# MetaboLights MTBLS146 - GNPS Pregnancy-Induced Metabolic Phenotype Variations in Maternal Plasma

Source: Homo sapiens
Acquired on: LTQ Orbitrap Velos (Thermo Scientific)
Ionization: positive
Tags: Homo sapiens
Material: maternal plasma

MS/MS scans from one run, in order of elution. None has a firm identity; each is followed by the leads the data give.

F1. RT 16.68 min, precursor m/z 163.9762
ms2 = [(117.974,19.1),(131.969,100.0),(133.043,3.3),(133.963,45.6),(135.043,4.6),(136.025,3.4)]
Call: Reads as inorganic or metal-containing ion. This scan alone may not settle the call. Estimated probability 0.71.

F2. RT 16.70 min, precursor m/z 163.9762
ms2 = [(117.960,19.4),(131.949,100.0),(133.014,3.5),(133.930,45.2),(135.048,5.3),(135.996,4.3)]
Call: Reads as inorganic or metal-containing ion. This scan alone may not settle the call. Estimated probability 0.75.

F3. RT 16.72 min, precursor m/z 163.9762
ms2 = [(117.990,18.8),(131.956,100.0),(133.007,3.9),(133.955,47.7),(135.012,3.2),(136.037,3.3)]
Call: Reads as inorganic or metal-containing ion. This scan alone may not settle the call. Estimated probability 0.78.

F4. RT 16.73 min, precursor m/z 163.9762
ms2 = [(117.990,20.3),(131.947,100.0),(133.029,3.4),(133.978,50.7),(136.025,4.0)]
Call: Reads as inorganic or metal-containing ion. This scan alone may not settle the call. Estimated probability 0.71.

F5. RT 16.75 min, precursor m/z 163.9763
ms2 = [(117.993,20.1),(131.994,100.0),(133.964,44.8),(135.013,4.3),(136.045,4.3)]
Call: Reads as inorganic or metal-containing ion. This scan alone may not settle the call. Estimated probability 0.78.

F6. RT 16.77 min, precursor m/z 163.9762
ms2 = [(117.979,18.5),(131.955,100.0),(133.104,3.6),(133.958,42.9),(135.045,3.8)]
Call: Reads as inorganic or metal-containing ion. Estimated probability 0.80.

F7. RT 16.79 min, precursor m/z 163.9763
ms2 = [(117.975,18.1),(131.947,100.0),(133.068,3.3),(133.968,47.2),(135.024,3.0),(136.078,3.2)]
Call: Reads as inorganic or metal-containing ion. This scan alone may not settle the call. Estimated probability 0.68.

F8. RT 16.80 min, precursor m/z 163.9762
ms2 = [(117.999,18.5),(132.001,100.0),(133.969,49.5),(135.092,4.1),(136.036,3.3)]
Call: Reads as inorganic or metal-containing ion. This scan alone may not settle the call. Estimated probability 0.76.
